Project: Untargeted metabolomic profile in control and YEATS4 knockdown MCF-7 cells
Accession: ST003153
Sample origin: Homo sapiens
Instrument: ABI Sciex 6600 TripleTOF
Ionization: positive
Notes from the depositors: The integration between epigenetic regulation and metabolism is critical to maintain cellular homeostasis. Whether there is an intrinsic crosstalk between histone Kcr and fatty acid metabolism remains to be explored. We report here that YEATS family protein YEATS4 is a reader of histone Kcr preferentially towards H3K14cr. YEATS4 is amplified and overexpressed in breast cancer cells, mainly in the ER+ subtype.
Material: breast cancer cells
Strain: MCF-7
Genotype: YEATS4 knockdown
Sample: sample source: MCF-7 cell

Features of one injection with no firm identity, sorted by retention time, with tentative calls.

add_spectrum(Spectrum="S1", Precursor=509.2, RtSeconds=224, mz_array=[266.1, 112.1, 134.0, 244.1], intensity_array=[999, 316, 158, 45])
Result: Best ion formula, uncertain: C16H26N10NaO8+. Estimated probability 0.62.

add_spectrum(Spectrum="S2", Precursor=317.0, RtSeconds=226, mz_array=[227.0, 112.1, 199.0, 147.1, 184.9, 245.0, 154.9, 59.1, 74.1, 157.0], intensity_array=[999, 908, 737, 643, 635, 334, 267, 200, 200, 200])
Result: Likely inorganic or metal-containing ion. A better scan would help confirm this. Estimated probability 0.78.

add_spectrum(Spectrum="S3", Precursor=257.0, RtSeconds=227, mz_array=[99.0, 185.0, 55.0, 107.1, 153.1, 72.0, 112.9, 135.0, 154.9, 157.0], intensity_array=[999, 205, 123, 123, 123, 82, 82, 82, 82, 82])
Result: Likely inorganic or metal-containing ion. A better scan would help confirm this. Estimated probability 0.78.

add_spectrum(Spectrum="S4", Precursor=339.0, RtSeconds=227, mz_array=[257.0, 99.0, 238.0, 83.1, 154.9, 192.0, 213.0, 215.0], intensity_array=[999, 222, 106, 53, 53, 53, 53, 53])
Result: Likely inorganic or metal-containing ion. A better scan would help confirm this. Estimated probability 0.57. The spectrum may be mixed.

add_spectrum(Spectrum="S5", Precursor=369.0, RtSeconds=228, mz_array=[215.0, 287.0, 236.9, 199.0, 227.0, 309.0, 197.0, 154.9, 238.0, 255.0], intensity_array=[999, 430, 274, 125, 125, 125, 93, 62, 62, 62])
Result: Likely inorganic or metal-containing ion. Estimated probability 0.80.

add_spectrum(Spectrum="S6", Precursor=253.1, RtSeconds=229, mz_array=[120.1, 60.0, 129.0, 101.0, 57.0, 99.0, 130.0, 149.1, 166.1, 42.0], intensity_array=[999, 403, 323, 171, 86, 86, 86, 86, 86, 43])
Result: Best ion formula, uncertain: C11H17N4O3+. The call may need more than this one scan.

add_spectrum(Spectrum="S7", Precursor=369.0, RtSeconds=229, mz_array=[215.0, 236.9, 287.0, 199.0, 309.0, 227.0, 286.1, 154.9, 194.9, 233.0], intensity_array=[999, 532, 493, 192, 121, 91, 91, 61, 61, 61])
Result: Likely inorganic or metal-containing ion. Estimated probability 0.80.

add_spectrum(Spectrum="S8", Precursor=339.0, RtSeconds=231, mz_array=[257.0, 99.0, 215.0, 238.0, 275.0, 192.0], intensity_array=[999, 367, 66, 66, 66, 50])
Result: Likely inorganic or metal-containing ion. Estimated probability 0.80.

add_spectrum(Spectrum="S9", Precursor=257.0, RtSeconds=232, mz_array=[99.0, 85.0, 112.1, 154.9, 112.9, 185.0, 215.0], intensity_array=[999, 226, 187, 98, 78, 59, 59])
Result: Likely inorganic or metal-containing ion. A better scan would help confirm this. Estimated probability 0.78.

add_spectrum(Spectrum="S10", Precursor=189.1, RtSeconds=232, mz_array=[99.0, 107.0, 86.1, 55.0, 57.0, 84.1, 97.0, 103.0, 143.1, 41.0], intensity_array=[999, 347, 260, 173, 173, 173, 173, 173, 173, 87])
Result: Best ion formula, uncertain: C10H21OS+. The call may need more than this one scan. The spectrum may be mixed.

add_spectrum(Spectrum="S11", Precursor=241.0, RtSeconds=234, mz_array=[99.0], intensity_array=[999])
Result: Likely inorganic or metal-containing ion. Estimated probability 0.80.

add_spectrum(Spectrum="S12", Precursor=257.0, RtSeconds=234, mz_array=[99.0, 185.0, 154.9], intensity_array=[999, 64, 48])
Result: Likely inorganic or metal-containing ion. Estimated probability 0.80.

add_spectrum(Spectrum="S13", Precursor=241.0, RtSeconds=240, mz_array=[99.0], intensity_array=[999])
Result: Likely inorganic or metal-containing ion. Estimated probability 0.80.

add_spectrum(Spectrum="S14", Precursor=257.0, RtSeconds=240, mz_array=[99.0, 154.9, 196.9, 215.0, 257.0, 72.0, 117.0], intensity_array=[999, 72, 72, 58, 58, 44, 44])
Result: Likely inorganic or metal-containing ion. Estimated probability 0.80.

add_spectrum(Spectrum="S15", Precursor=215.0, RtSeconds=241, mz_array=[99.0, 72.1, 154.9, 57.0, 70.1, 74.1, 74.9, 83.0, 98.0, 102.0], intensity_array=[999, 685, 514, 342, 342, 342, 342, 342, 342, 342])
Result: Likely inorganic or metal-containing ion. A better scan would help confirm this. Estimated probability 0.78.
